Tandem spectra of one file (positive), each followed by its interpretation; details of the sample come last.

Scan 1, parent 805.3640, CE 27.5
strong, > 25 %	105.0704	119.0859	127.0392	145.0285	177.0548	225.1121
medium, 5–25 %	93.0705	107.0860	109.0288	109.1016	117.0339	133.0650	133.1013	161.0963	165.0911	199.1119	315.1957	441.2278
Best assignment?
Low-mass fragments fit 133.1013 C10H13+, 127.0392 C6H7O3+, 119.0859 C9H11+, 109.1016 C8H13+, 109.0288 C6H5O2+, 107.0860 C8H11+, 105.0704 C8H9+, 93.0705 C7H9+.

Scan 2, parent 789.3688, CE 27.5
strong, > 25 %	119.0858 [C9H11+]	127.0392 [C6H7O3+]	145.0285 [C9H5O2+]	177.0547 [C10H9O3+]	225.1121 [C12H17O4+]
medium, 5–25 %	93.0705 [C7H9+]	105.0703 [C8H9+]	107.0859 [C8H11+]	109.0288 [C6H5O2+]	109.1016 [C8H13+]	117.0338 [C8H5O+]	133.0649 [C9H9O+]	133.1013 [C10H13+]	161.0962 [C11H13O+]	165.0912 [C10H13O2+]	199.1118 [C14H15O+]	315.1957 [C20H27O3+]	441.2280 [C26H33O6+]
Annotation?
Best ion formula, uncertain: C41H57O15+.

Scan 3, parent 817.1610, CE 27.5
strong, > 25 %	163.0390 [C9H7O3+]	273.0393 [C14H9O6+]
medium, 5–25 %	89.0392 [C7H5+]	117.0338 [C8H5O+]	135.0441 [C8H7O2+]	145.0284 [C9H5O2+]	301.0342 [C15H9O7+]
weak, ≤ 5 %	107.0496	302.0421	303.0499	463.0659
Identity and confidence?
Likely formula C40H32O19 ([M+H]+, ion C40H33O19+).
Chance of each structure for C40H32O19 [M+H]+: O=C(C=Cc1ccc(O)c(O)c1)OC1CC(O)(C(=O)O)CC(O)C1OC(=O)C=Cc1ccc2c(c1)OC1(O)C(=O)c3c(O)cc(O)cc3OC1(c1ccc(O)c(O)c1)O2: 0.06; O=C(C=Cc1ccc2c(c1)OC1(O)C(=O)c3c(O)cc(O)cc3OC1(c1ccc(O)c(O)c1)O2)OC1CC(O)(C(=O)O)CC(O)C1OC(=O)C=Cc1ccc(O)c(O)c1: 0.05; O=C(C=Cc1ccc(O)c(O)c1)OC1CC(OC(=O)C=Cc2ccc3c(c2)OC2(c4ccc(O)c(O)c4)Oc4cc(O)cc(O)c4C(=O)C2(O)O3)(C(=O)O)CC(O)C1O: 0.04; O=C(C=Cc1ccc(O)c(O)c1)OC1CC(O)(C(=O)O)CC(O)C1OC(=O)C=Cc1ccc2c(c1)OC1(c3ccc(O)c(O)c3)Oc3cc(O)cc(O)c3C(=O)C1(O)O2: 0.04; O=C(C=Cc1ccc(O)c(O)c1)OC1CC(OC(=O)C=Cc2ccc3c(c2)OC2(O)C(=O)c4c(O)cc(O)cc4OC2(c2ccc(O)c(O)c2)O3)(C(=O)O)CC(O)C1O: 0.03; something else: 0.78

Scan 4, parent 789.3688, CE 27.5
strong, > 25 %	105.0703 [C8H9+]	119.0858 [C9H11+]	127.0391 [C6H7O3+]	145.0284 [C9H5O2+]	177.0547 [C10H9O3+]	199.1118 [C14H15O+]	225.1121 [C12H17O4+]
medium, 5–25 %	93.0704 [C7H9+]	107.0859 [C8H11+]	109.0288 [C6H5O2+]	109.1015 [C8H13+]	117.0338 [C8H5O+]	133.1013 [C10H13+]	161.0962 [C11H13O+]	165.0911 [C10H13O2+]	207.1016 [C12H15O3+]	315.1954 [C20H27O3+]	441.2271 [C26H33O6+]
What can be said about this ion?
Best ion formula, uncertain: C41H57O15+.

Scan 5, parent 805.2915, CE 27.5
strong, > 25 %	167.0704 [C9H11O3+]	181.0496 [C9H9O4+]	385.1283 [C21H21O7+]	805.2909 [C39H49O18+ (precursor)]
medium, 5–25 %	69.0343 [C4H5O+]	85.0291 [C4H5O2+]	117.0702 [C9H9+]	145.0648 [C10H9O+]	147.0442 [C9H7O2+]	173.0599 [C11H9O2+]	177.0548 [C10H9O3+]	193.0861 [C11H13O3+]	205.0860 [C12H13O3+]	233.0809 [C13H13O4+]	235.0964 [C13H15O4+]	357.1337 [C20H21O6+]	417.1544 [C22H25O8+]	643.2371
What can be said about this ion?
Likely formula C39H48O18 ([M+H]+, ion C39H49O18+). Class: Lignan glycosides.

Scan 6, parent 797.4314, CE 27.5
strong, > 25 %	95.0860 [C7H11+]	105.0703 [C8H9+]	107.0859 [C8H11+]	109.1016 [C8H13+]	119.0858 [C9H11+]	121.1014 [C9H13+]	133.1012 [C10H13+]	145.1012 [C11H13+]	159.1169 [C12H15+]	173.1326 [C13H17+]	175.1483 [C13H19+]	187.1482 [C14H19+]	189.1638 [C14H21+]	201.1637 [C15H21+]	407.3309 [C29H43O+]	435.3261 [C30H43O2+]	453.3363 [C30H45O3+]	471.3468 [C30H47O4+]
Best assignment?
[M+H]+ of C41H64O15; a weak lead is CC1(C)CCC2(C(=O)O)CCC3(C)C(=CCC4C5(C)CC(O)C(OC6OC(C(=O)O)C(OC7OCC(O)C(O)C7O)C(O)C6O)C(C)(CO)C5CCC43C)C2C1 or something close to it.

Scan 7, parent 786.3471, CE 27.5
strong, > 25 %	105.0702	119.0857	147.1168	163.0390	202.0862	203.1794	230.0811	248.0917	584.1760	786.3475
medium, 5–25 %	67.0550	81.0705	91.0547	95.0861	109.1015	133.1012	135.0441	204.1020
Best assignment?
Low-mass fragments fit 147.1168 C11H15+, 133.1012 C10H13+, 119.0857 C9H11+, 109.1015 C8H13+, 105.0702 C8H9+, 95.0861 C7H11+, 91.0547 C7H7+, 81.0705 C6H9+, 67.0550 C5H7+. Commonly read as 91.0547 (benzyl or tropylium), though other structures fit.

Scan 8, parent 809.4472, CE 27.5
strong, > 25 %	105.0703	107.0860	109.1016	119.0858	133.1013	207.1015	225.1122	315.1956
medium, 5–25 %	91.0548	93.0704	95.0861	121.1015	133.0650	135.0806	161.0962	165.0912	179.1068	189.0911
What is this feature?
Low-mass fragments fit 135.0806 C9H11O+, 133.1013 C10H13+, 121.1015 C9H13+, 119.0858 C9H11+, 109.1016 C8H13+, 107.0860 C8H11+, 105.0703 C8H9+, 95.0861 C7H11+, 93.0704 C7H9+, 91.0548 C7H7+. Commonly read as 91.0548 (benzyl or tropylium), though other structures fit.

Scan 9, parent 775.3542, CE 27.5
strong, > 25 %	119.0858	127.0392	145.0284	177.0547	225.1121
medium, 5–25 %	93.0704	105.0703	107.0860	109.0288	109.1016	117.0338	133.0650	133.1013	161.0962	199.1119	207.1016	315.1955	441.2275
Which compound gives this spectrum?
Low-mass fragments fit 133.1013 C10H13+, 127.0392 C6H7O3+, 119.0858 C9H11+, 109.1016 C8H13+, 109.0288 C6H5O2+, 107.0860 C8H11+, 105.0703 C8H9+, 93.0704 C7H9+.

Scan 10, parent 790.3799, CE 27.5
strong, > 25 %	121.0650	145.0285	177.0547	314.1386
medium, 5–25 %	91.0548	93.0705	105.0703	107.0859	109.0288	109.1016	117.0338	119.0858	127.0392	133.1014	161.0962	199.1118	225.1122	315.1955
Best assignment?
Low-mass fragments fit 133.1014 C10H13+, 127.0392 C6H7O3+, 121.0650 C8H9O+, 119.0858 C9H11+, 109.1016 C8H13+, 109.0288 C6H5O2+, 107.0859 C8H11+, 105.0703 C8H9+, 93.0705 C7H9+, 91.0548 C7H7+.

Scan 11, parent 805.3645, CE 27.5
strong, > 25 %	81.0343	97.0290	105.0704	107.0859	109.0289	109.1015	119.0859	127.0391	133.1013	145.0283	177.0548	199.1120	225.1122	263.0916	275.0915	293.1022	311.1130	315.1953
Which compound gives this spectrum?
Low-mass fragments fit 133.1013 C10H13+, 127.0391 C6H7O3+, 119.0859 C9H11+, 109.1015 C8H13+, 109.0289 C6H5O2+, 107.0859 C8H11+, 105.0704 C8H9+, 97.0290 C5H5O2+, 81.0343 C5H5O+.

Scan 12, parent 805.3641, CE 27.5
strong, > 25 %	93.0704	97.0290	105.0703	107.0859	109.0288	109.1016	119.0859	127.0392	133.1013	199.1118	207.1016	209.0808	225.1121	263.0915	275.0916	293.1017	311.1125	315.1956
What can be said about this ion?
Low-mass fragments fit 133.1013 C10H13+, 127.0392 C6H7O3+, 119.0859 C9H11+, 109.1016 C8H13+, 109.0288 C6H5O2+, 107.0859 C8H11+, 105.0703 C8H9+, 97.0290 C5H5O2+, 93.0704 C7H9+.

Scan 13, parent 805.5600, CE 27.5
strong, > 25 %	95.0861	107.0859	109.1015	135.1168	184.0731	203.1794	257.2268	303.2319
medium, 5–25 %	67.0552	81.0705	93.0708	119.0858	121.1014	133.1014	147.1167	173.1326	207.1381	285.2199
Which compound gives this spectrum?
Low-mass fragments fit 173.1326 C13H17+, 147.1167 C11H15+, 135.1168 C10H15+, 133.1014 C10H13+, 121.1014 C9H13+, 119.0858 C9H11+, 109.1015 C8H13+, 107.0859 C8H11+, 95.0861 C7H11+, 81.0705 C6H9+.

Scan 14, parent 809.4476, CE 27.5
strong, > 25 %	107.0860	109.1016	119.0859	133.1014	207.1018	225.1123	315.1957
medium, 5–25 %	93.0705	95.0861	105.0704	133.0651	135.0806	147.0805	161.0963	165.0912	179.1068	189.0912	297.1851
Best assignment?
Low-mass fragments fit 135.0806 C9H11O+, 133.1014 C10H13+, 119.0859 C9H11+, 109.1016 C8H13+, 107.0860 C8H11+, 105.0704 C8H9+, 95.0861 C7H11+, 93.0705 C7H9+.

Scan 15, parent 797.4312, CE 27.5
strong, > 25 %	81.0705 [C6H9+]	95.0861 [C7H11+]	105.0703 [C8H9+]	107.0859 [C8H11+]	109.1015 [C8H13+]	119.0858 [C9H11+]	121.1014 [C9H13+]	133.1013 [C10H13+]	145.1012 [C11H13+]	159.1169 [C12H15+]	173.1326 [C13H17+]	187.1481 [C14H19+]	189.1638 [C14H21+]	201.1637 [C15H21+]	407.3311 [C29H43O+]	435.3264 [C30H43O2+]	453.3366 [C30H45O3+]	471.3473 [C30H47O4+]
Annotation?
[M+H]+ of C41H64O15; a weak lead is CC1(C)CCC2(C(=O)O)CCC3(C)C(=CCC4C5(C)CC(O)C(OC6OC(C(=O)O)C(OC7OCC(O)C(O)C7O)C(O)C6O)C(C)(CO)C5CCC43C)C2C1 or something close to it.

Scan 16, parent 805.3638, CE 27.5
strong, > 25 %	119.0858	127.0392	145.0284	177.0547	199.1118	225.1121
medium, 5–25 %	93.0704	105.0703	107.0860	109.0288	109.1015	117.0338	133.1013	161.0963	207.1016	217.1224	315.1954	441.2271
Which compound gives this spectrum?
Low-mass fragments fit 133.1013 C10H13+, 127.0392 C6H7O3+, 119.0858 C9H11+, 109.1015 C8H13+, 109.0288 C6H5O2+, 107.0860 C8H11+, 105.0703 C8H9+, 93.0704 C7H9+.

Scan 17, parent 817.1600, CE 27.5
strong, > 25 %	163.0389 [C9H7O3+]
medium, 5–25 %	89.0391 [C7H5+]	117.0337 [C8H5O+]	135.0441 [C8H7O2+]	145.0284 [C9H5O2+]	273.0392 [C14H9O6+]	301.0341 [C15H9O7+]	302.0417
weak, ≤ 5 %	107.0495	303.0495	463.0660
Identity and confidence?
Likely formula C40H32O19 ([M+H]+, ion C40H33O19+).
Chance of each structure for C40H32O19 [M+H]+: O=C(C=Cc1ccc(O)c(O)c1)OC1CC(O)(C(=O)O)CC(O)C1OC(=O)C=Cc1ccc2c(c1)OC1(O)C(=O)c3c(O)cc(O)cc3OC1(c1ccc(O)c(O)c1)O2: 0.06; O=C(C=Cc1ccc2c(c1)OC1(O)C(=O)c3c(O)cc(O)cc3OC1(c1ccc(O)c(O)c1)O2)OC1CC(O)(C(=O)O)CC(O)C1OC(=O)C=Cc1ccc(O)c(O)c1: 0.05; O=C(C=Cc1ccc(O)c(O)c1)OC1CC(OC(=O)C=Cc2ccc3c(c2)OC2(c4ccc(O)c(O)c4)Oc4cc(O)cc(O)c4C(=O)C2(O)O3)(C(=O)O)CC(O)C1O: 0.04; O=C(C=Cc1ccc(O)c(O)c1)OC1CC(O)(C(=O)O)CC(O)C1OC(=O)C=Cc1ccc2c(c1)OC1(c3ccc(O)c(O)c3)Oc3cc(O)cc(O)c3C(=O)C1(O)O2: 0.04; O=C(C=Cc1ccc(O)c(O)c1)OC1CC(OC(=O)C=Cc2ccc3c(c2)OC2(O)C(=O)c4c(O)cc(O)cc4OC2(c2ccc(O)c(O)c2)O3)(C(=O)O)CC(O)C1O: 0.03; something else: 0.78

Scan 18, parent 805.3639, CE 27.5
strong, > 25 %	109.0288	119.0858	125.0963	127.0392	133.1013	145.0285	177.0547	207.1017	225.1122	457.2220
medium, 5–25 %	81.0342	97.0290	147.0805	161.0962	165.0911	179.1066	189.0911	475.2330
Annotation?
Low-mass fragments fit 133.1013 C10H13+, 127.0392 C6H7O3+, 125.0963 C8H13O+, 119.0858 C9H11+, 109.0288 C6H5O2+, 97.0290 C5H5O2+, 81.0342 C5H5O+.

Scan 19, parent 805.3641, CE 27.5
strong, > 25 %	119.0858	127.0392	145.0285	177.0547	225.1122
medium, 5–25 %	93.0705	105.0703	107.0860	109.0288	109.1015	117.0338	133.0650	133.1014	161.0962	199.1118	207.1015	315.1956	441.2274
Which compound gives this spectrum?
Low-mass fragments fit 133.1014 C10H13+, 127.0392 C6H7O3+, 119.0858 C9H11+, 109.1015 C8H13+, 109.0288 C6H5O2+, 107.0860 C8H11+, 105.0703 C8H9+, 93.0705 C7H9+.

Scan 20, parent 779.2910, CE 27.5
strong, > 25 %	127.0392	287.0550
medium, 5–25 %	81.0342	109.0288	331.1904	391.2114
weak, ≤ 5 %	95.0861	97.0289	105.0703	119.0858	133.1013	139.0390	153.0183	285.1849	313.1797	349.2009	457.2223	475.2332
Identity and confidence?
Low-mass fragments fit 127.0392 C6H7O3+, 109.0288 C6H5O2+, 81.0342 C5H5O+.

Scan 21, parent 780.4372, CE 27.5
strong, > 25 %	57.0707 [C4H9+]	85.0654 [C5H9O+]	109.0287 [C6H5O2+]	211.0964 [C11H15O4+]	295.1539 [C16H23O5+]
medium, 5–25 %	81.0341 [C5H5O+]	127.0391 [C6H7O3+]	184.0734 [C9H12O4+•]	331.1753 [C16H27O7+]	415.2328 [C21H35O8+]
weak, ≤ 5 %	86.0970	229.1069
Which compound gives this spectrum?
[M+NH4]+ of C37H62O16; a weak lead is CC(C)CC(=O)OCC1OC(CO)(OC2OC(CO)C(OC(=O)CC(C)C)C(O)C2OC(=O)CC(C)C)C(OC(=O)CC(C)C)C1OC(=O)CC(C)C or something close to it. Class: Saccharolipids.

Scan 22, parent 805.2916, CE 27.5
strong, > 25 %	167.0705 [C9H11O3+]	181.0497 [C9H9O4+]	385.1284 [C21H21O7+]	643.2388 [C33H39O13+]
medium, 5–25 %	85.0291 [C4H5O2+]	117.0702 [C9H9+]	123.0444 [C7H7O2+]	145.0649 [C10H9O+]	147.0441 [C9H7O2+]	173.0600 [C11H9O2+]	177.0549 [C10H9O3+]	205.0860 [C12H13O3+]	233.0809 [C13H13O4+]	235.0965 [C13H15O4+]	357.1335 [C20H21O6+]	415.1394 [C22H23O8+]	417.1550 [C22H25O8+]	805.2919 [C39H49O18+ (precursor)]
What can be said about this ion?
Likely formula C39H48O18 ([M+H]+, ion C39H49O18+). Class: Lignan glycosides.

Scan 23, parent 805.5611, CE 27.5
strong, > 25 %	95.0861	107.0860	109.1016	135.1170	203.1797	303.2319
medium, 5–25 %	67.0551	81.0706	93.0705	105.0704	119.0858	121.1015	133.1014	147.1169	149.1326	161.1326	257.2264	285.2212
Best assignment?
Low-mass fragments fit 161.1326 C12H17+, 149.1326 C11H17+, 147.1169 C11H15+, 135.1170 C10H15+, 133.1014 C10H13+, 121.1015 C9H13+, 119.0858 C9H11+, 109.1016 C8H13+, 107.0860 C8H11+, 105.0704 C8H9+, 95.0861 C7H11+, 93.0705 C7H9+, 81.0706 C6H9+.

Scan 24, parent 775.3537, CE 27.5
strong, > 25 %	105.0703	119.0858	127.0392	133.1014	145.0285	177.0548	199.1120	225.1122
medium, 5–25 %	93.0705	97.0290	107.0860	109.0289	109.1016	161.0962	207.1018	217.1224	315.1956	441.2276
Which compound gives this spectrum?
Low-mass fragments fit 133.1014 C10H13+, 127.0392 C6H7O3+, 119.0858 C9H11+, 109.1016 C8H13+, 109.0289 C6H5O2+, 107.0860 C8H11+, 105.0703 C8H9+, 97.0290 C5H5O2+, 93.0705 C7H9+.

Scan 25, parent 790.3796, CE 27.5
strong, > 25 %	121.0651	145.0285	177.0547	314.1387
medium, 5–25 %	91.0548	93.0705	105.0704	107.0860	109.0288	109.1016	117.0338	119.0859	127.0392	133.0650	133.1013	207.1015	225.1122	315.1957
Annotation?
Low-mass fragments fit 133.1013 C10H13+, 127.0392 C6H7O3+, 121.0651 C8H9O+, 119.0859 C9H11+, 109.1016 C8H13+, 109.0288 C6H5O2+, 107.0860 C8H11+, 105.0704 C8H9+, 93.0705 C7H9+, 91.0548 C7H7+.

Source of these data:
Organism listed for the study: Solidago canadensis
MS platform: Q Exactive
Data set: Reference metabolome of Solidago canadensis, several tissues, redundant spectra removed
